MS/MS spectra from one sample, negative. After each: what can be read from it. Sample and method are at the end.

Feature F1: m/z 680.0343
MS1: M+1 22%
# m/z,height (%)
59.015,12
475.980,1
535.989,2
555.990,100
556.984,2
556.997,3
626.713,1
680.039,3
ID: By mass alone: 59.015 C2H3O2-. Tentative formulas, best first: C19H23NO24P- 0.37. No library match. Elutes at 9.7 min.

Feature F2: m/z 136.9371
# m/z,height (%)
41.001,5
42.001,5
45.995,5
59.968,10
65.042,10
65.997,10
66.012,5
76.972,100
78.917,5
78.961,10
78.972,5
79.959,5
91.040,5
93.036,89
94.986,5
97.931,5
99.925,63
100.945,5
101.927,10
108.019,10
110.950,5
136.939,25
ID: Formula: undetermined. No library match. Elutes at 10.3 min.

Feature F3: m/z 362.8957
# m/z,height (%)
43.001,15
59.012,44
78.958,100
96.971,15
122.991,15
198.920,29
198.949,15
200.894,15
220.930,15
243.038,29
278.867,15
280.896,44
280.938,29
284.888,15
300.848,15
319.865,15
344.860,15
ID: Reads as inorganic or metal-containing ion. The spectrum may be mixed. Elutes at 9.7 min.

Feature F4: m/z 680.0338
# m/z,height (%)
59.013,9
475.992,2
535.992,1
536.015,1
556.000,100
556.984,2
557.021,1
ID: By mass alone: 59.013 C2H3O2-. Tentative formulas, best first: C19H23NO24P- 0.10. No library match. Elutes at 9.6 min.

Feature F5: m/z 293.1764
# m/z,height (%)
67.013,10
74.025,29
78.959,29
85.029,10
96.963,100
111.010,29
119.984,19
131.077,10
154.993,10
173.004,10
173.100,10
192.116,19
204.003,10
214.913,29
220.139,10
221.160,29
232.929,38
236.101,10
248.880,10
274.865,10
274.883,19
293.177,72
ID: The ion is C14H29O4S-. This scan alone may not settle the call. Some main peaks are unassigned, so the spectrum may be mixed. The spectrum may be mixed. Elutes at 9.6 min.

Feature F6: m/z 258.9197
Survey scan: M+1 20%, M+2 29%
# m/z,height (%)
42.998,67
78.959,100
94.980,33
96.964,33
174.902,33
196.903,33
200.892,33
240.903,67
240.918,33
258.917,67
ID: Reads as inorganic or metal-containing ion. Elutes at 9.7 min.

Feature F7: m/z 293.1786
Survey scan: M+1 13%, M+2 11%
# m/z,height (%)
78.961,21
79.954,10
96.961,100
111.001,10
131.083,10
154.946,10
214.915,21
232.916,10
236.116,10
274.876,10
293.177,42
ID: Tentative composition C14H29O4S-. Elutes at 9.7 min.

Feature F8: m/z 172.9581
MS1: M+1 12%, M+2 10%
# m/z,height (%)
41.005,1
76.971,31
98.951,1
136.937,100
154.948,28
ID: Mass differences fit H2O to 154.948, 2 H2O to 136.937. Formula: undetermined. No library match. Elutes at 10.2 min.

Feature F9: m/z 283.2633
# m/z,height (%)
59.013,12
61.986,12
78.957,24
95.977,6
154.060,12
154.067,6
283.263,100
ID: The ion is C18H35O2-. This scan alone may not settle the call. Elutes at 9.7 min.

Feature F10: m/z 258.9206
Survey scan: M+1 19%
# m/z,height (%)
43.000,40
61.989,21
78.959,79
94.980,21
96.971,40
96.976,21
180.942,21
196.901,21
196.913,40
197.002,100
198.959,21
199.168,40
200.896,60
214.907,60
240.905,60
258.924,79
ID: Reads as inorganic or metal-containing ion. Elutes at 9.7 min.

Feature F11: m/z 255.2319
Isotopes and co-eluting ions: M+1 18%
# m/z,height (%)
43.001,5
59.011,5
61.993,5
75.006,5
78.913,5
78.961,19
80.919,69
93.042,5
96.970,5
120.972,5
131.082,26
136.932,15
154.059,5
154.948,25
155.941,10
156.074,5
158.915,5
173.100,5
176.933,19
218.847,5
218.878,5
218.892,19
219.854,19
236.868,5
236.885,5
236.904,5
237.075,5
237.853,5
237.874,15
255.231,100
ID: Tentative composition C16H31O2-. This scan alone may not settle the call. Some main peaks are unassigned, so the spectrum may be mixed. Elutes at 9.7 min.

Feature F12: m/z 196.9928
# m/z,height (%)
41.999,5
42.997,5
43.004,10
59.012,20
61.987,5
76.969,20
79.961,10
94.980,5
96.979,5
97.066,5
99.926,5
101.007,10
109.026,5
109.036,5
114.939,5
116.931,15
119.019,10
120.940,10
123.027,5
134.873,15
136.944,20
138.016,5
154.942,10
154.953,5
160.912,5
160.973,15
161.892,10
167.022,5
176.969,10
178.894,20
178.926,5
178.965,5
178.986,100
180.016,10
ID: Reads as inorganic or metal-containing ion. Elutes at 10.2 min.

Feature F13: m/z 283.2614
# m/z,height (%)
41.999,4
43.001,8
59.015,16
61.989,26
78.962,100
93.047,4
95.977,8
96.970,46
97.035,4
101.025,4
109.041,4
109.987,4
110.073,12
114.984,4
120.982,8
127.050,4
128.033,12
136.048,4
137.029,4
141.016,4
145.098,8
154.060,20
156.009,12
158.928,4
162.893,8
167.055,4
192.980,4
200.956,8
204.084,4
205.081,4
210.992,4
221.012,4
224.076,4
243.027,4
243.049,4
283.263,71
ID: Tentative composition C18H35O2-. This scan alone may not settle the call. Some main peaks are unassigned, so the spectrum may be mixed. The spectrum may be mixed. Elutes at 9.6 min.

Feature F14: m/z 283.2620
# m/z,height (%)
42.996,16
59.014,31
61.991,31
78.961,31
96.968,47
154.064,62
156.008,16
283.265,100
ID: Tentative composition C18H35O2-. Some main peaks are unassigned, so the spectrum may be mixed. The spectrum may be mixed. Elutes at 9.6 min.

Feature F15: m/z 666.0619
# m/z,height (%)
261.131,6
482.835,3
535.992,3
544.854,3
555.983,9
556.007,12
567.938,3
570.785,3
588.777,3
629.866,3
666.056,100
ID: Reads as inorganic or metal-containing ion. The spectrum may be mixed. Elutes at 9.6 min.

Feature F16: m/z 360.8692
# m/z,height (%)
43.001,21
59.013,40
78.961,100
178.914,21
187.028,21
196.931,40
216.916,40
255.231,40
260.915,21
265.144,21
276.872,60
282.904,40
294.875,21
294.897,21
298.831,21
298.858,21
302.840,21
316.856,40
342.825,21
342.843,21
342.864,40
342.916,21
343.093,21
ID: Reads as inorganic or metal-containing ion. The spectrum may be mixed. Elutes at 9.7 min.

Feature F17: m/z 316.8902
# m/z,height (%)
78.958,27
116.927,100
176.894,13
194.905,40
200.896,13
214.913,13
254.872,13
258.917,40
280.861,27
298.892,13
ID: Reads as inorganic or metal-containing ion. Elutes at 9.7 min.

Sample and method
Sample origin: Homo sapiens
MS platform: ABI Sciex 6600 TripleTOF
Preparation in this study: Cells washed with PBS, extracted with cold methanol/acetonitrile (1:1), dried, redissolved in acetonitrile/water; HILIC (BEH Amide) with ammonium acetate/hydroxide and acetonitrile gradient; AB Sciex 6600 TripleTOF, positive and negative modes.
Genotype: circLARP2 knockout
Strain: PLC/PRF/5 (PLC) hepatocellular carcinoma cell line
Material: Cultured cells
Run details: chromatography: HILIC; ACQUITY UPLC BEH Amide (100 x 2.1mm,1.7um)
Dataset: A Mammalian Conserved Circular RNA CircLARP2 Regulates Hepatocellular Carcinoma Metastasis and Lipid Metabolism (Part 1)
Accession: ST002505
